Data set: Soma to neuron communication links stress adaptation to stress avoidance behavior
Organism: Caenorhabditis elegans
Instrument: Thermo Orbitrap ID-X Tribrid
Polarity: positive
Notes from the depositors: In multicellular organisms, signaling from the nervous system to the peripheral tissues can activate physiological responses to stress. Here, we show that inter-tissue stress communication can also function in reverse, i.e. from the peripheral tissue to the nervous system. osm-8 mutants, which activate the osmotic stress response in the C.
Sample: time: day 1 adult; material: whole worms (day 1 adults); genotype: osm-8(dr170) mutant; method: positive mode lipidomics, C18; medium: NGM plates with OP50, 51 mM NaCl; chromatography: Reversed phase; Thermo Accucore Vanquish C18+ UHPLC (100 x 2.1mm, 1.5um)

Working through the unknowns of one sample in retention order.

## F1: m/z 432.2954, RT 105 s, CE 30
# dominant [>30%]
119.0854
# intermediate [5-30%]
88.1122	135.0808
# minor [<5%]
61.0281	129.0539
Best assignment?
Candidate ion formulas, none certain: C22H42NO7+ (76% of fragment height). Under C22H42NO7+: peaks explained: 135.0808 C9H11O+, 119.0854 C9H11+. The spectrum may be mixed.

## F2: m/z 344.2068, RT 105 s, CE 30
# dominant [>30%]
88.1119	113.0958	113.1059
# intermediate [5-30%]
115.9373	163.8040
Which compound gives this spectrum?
Ion formula probably C17H30NO6+. Another ion of the same compound would help confirm this. The spectrum may be mixed.
Assigned peaks: 113.0958: C7H13O+; 88.1119: C5H14N+

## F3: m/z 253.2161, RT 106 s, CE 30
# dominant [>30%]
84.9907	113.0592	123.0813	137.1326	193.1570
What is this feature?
Ion formula probably C16H29O2+. The spectrum may be mixed.
Possible structures for C16H28O2 [M+H]+ (probability): 3,7-Dimethyl-2,6-octadienyl hexanoate, CCCCCC(=O)OCC=C(C)CCC=C(C)C, p=0.25; Linalyl hexanoate, C=CC(C)(CCC=C(C)C)OC(=O)CCCCC, p=0.04; other, p=0.71
Assigned peaks: 137.1326: C10H17+ (C6H12O2 lost); 123.0813: C8H11O+ (C8H18O lost); 113.0592: C6H9O2+ (C10H20 lost)

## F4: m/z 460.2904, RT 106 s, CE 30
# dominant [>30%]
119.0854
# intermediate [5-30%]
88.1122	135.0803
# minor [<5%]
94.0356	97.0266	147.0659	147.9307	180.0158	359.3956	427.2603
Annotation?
By mass alone: 135.0803 C9H11O+, 119.0854 C9H11+, 88.1122 C5H14N+. The spectrum may be mixed.

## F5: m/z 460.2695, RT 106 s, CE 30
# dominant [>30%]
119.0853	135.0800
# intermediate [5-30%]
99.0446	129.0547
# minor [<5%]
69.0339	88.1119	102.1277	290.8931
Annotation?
Ion formula probably C26H38NO6+. This scan alone may not settle the call.
Assigned peaks: 135.0800: C9H11O+; 129.0547: C6H9O3+; 119.0853: C9H11+; 102.1277: C6H16N+; 99.0446: C5H7O2+; 88.1119: C5H14N+

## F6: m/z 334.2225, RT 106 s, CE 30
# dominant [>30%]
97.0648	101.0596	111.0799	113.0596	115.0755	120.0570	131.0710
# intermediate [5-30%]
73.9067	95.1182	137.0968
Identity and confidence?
Likely formula C16H28O6 ([M+NH4]+, ion C16H32NO6+). The spectrum may be mixed.
Assigned peaks: 137.0968: C9H13O+ (C7H19NO5 lost); 131.0710: C6H11O3+; 120.0570: C8H8O+•; 115.0755: C6H11O2+; 113.0596: C6H9O2+; 111.0799: C7H11O+; 101.0596: C5H9O2+; 97.0648: C6H9O+

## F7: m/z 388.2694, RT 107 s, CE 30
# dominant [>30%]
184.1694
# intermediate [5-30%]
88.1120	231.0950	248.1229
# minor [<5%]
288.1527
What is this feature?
Ion formula probably C20H38NO6+. This scan alone may not settle the call. The spectrum may be mixed.
Assigned peaks: 184.1694: C11H22NO+; 88.1120: C5H14N+

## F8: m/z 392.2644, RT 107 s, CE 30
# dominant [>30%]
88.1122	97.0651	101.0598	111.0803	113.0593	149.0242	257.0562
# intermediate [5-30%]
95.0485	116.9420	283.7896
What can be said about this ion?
Ion formula probably C19H38NO7+. The spectrum may be mixed.
Assigned peaks: 113.0593: C6H9O2+; 111.0803: C7H11O+; 101.0598: C5H9O2+; 97.0651: C6H9O+; 95.0485: C6H7O+; 88.1122: C5H14N+

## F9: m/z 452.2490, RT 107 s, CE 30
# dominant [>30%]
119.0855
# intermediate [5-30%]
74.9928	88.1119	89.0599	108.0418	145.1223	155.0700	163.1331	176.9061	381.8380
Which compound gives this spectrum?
Ion formula probably C20H38NO10+. The spectrum may be mixed.
Assigned peaks: 163.1331: C8H19O3+; 155.0700: C8H11O3+; 145.1223: C8H17O2+; 119.0855: C9H11+; 89.0599: C4H9O2+

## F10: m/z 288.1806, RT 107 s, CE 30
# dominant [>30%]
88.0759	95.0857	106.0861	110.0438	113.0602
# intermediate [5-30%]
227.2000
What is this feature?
Ion formula C14H26NO5+; adduct and structure open. This scan alone may not settle the call. The spectrum may be mixed.
Assigned peaks: 113.0602: C6H9O2+ (C8H17NO3 lost); 110.0438: C2H8NO4+ (C12H18O lost); 106.0861: C4H12NO2+ (C10H14O3 lost); 95.0857: C7H11+ (C7H15NO5 lost); 88.0759: C4H10NO+

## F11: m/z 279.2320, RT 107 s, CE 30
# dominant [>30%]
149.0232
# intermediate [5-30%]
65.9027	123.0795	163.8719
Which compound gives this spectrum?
Ion formula C18H31O2+; adduct and structure open. This scan alone may not settle the call. Much of the strong signal is not assigned to this ion. The spectrum may be mixed.

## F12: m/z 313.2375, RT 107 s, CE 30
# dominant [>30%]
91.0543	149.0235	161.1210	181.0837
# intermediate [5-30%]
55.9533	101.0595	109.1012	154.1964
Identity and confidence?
Ion formula probably C18H33O4+. The spectrum may be mixed.

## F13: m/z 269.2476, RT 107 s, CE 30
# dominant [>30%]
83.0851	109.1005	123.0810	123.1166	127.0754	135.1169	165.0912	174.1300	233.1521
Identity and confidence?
Ion formula probably C17H33O2+. The spectrum may be mixed.
Possible structures for C17H32O2 [M+H]+ (probability): 10Z-Pentadecenyl acetate, CCCCC=CCCCCCCCCCOC(C)=O, p=0.07; 9Z-Pentadecenyl acetate, CCCCCC=CCCCCCCCCOC(C)=O, p=0.03; other, p=0.90
Assigned peaks: 135.1169: C10H15+ (C7H18O2 lost); 127.0754: C7H11O2+ (C10H22 lost); 123.1166: C9H15+ (C8H18O2 lost); 123.0810: C8H11O+ (C9H22O lost); 109.1005: C8H13+ (C9H20O2 lost); 83.0851: C6H11+ (C11H22O2 lost)

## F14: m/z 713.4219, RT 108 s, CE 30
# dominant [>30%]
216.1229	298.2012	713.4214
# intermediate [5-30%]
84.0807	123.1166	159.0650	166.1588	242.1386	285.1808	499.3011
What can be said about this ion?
Ion formula probably C36H61N2O12+.
Assigned peaks: 713.4214: C36H61N2O12+ (precursor); 499.3011: C25H43N2O8+; 298.2012: C16H28NO4+; 285.1808: C14H25N2O4+; 242.1386: C12H20NO4+; 216.1229: C10H18NO4+; 166.1588: C11H20N+; 159.0650: C7H11O4+; 123.1166: C9H15+; 84.0807: C5H10N+

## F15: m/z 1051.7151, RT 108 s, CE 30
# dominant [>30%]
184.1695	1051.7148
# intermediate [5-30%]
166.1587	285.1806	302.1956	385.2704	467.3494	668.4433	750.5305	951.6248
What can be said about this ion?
By mass alone: 166.1587 C11H20N+.

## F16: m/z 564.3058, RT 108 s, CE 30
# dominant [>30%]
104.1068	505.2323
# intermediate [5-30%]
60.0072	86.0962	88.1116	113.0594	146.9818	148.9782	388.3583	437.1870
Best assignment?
Tentatively the lipid LPC 20:5 (C28H48NO7P, [M+Na]+). This scan alone may not settle the call.
Assigned peaks: 505.2323: C25H39NaO7P+ (C3H9N lost); 146.9818: C2H5NaO4P+; 113.0594: C6H9O2+; 104.1068: C5H14NO+; 88.1116: C5H14N+; 86.0962: C5H12N+; 60.0072: CH2NO2+

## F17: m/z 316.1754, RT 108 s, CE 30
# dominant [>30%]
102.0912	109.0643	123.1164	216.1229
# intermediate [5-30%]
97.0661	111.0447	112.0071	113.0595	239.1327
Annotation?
Ion formula probably C15H26NO6+. The spectrum may be mixed.
Assigned peaks: 216.1229: C10H18NO4+ (C5H8O2 lost); 123.1164: C9H15+ (C6H11NO6 lost); 113.0595: C6H9O2+; 111.0447: C6H7O2+; 109.0643: C7H9O+; 102.0912: C5H12NO+

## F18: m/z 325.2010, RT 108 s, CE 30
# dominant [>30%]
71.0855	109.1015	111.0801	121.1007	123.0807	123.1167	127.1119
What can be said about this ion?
Ion formula probably C18H29O5+. The spectrum may be mixed.
Possible structures for C18H28O5 [M+H]+ (probability): Hymeglusin, CC(=CC(=O)O)C=C(C)CC(C)CCCCC1OC(=O)C1CO, p=0.18; other, p=0.82
Assigned peaks: 127.1119: C8H15O+ (C10H14O4 lost); 123.1167: C9H15+; 123.0807: C8H11O+; 121.1007: C9H13+; 111.0801: C7H11O+; 109.1015: C8H13+; 71.0855: C5H11+

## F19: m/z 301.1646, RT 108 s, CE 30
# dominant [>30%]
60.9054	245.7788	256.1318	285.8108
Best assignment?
Ion formula C15H25O6+; adduct and structure open. Another ion of the same compound would help confirm this.

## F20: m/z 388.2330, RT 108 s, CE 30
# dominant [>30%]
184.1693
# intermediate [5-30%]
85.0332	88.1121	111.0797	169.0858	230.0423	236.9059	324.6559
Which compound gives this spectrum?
Ion formula probably C19H34NO7+. Another ion of the same compound would help confirm this. The spectrum may be mixed.
Assigned peaks: 184.1693: C11H22NO+; 169.0858: C9H13O3+; 111.0797: C7H11O+; 88.1121: C5H14N+

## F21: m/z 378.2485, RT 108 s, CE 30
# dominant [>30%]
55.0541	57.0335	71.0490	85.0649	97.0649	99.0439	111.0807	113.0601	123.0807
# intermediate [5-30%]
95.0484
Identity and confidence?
Likely formula C18H32O7 ([M+NH4]+, ion C18H36NO7+). The spectrum may be mixed.
Assigned peaks: 123.0807: C8H11O+; 113.0601: C6H9O2+; 111.0807: C7H11O+; 99.0439: C5H7O2+; 97.0649: C6H9O+; 95.0484: C6H7O+; 85.0649: C5H9O+; 71.0490: C4H7O+; 57.0335: C3H5O+; 55.0541: C4H7+

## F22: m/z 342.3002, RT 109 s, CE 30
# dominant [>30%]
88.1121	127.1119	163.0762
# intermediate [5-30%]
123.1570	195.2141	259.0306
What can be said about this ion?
Ion formula probably C20H40NO3+. The spectrum may be mixed.
Assigned peaks: 127.1119: C8H15O+; 88.1121: C5H14N+

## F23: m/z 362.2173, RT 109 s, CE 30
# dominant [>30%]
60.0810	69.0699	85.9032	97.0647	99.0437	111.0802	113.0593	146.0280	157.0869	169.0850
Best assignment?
Ion formula C17H32NO7+; adduct and structure open. This scan alone may not settle the call.
Assigned peaks: 169.0850: C9H13O3+ (C8H19NO4 lost); 113.0593: C6H9O2+; 111.0802: C7H11O+; 99.0437: C5H7O2+; 97.0647: C6H9O+; 69.0699: C5H9+

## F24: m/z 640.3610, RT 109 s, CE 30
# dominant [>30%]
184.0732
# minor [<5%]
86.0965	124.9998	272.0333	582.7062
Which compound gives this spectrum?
Ion formula probably C33H55NO9P+.
Assigned peaks: 184.0732: C5H15NO4P+

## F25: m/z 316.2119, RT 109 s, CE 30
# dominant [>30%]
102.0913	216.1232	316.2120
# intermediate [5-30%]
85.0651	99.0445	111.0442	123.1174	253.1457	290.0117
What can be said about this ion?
Ion formula probably C16H30NO5+.
Possible structures for C16H29NO5 [M+H]+ (probability): COC(=O)CCC(=O)OCCN1C(C)(C)CC(O)CC1(C)C, p=0.39; C=C(CC(=O)OC)OOCCN1C(C)(C)CC(O)CC1(C)C, p=0.04; other, p=0.57
Assigned peaks: 316.2120: C16H30NO5+ (precursor); 216.1232: C10H18NO4+ (C6H12O lost); 123.1174: C9H15+ (C7H15NO5 lost); 111.0442: C6H7O2+; 102.0913: C5H12NO+; 99.0445: C5H7O2+; 85.0651: C5H9O+

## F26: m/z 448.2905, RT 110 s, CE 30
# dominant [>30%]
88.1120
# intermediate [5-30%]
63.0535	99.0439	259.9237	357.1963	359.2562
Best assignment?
By mass alone: 99.0439 C5H7O2+, 88.1120 C5H14N+.

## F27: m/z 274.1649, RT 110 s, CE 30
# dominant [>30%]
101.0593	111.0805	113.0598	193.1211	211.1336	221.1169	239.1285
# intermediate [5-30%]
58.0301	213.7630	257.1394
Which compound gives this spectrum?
Likely formula C13H20O5 ([M+NH4]+, ion C13H24NO5+). The spectrum may be mixed.

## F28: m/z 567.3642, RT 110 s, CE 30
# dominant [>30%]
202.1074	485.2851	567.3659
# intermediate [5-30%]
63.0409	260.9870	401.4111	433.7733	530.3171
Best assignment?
Likely formula C30H50N2O8 ([M+H]+, ion C30H51N2O8+).
Assigned peaks: 567.3659: C30H51N2O8+ (precursor); 485.2851: C24H41N2O8+ (C6H10 lost); 202.1074: C9H16NO4+

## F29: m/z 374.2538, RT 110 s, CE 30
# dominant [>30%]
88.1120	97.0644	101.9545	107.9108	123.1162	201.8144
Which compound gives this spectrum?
Ion formula probably C19H36NO6+. This scan alone may not settle the call. The spectrum may be mixed.
Assigned peaks: 123.1162: C9H15+; 97.0644: C6H9O+; 88.1120: C5H14N+

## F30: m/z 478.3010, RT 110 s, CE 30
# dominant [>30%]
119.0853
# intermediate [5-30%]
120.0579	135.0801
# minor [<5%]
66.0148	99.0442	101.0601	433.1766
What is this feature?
By mass alone: 135.0801 C9H11O+, 119.0853 C9H11+. The spectrum may be mixed.

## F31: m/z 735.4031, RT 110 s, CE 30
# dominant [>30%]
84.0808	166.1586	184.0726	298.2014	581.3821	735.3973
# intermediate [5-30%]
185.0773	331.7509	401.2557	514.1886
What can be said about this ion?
By mass alone: 166.1586 C11H20N+, 84.0808 C5H10N+.

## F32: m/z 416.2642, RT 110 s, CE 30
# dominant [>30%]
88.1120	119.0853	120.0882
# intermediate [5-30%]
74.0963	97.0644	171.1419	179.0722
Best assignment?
By mass alone: 119.0853 C9H11+, 97.0644 C6H9O+, 88.1120 C5H14N+, 74.0963 C4H12N+. The spectrum may be mixed.

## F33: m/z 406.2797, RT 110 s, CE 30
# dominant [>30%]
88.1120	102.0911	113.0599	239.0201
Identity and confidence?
Ion formula probably C20H40NO7+. Another ion of the same compound would help confirm this. The spectrum may be mixed.
Assigned peaks: 113.0599: C6H9O2+; 102.0911: C5H12NO+; 88.1120: C5H14N+

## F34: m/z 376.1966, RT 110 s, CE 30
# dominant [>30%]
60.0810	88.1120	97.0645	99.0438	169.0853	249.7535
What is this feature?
Ion formula probably C17H30NO8+. The spectrum may be mixed.
Assigned peaks: 169.0853: C9H13O3+; 99.0438: C5H7O2+; 97.0645: C6H9O+; 88.1120: C5H14N+; 60.0810: C3H10N+
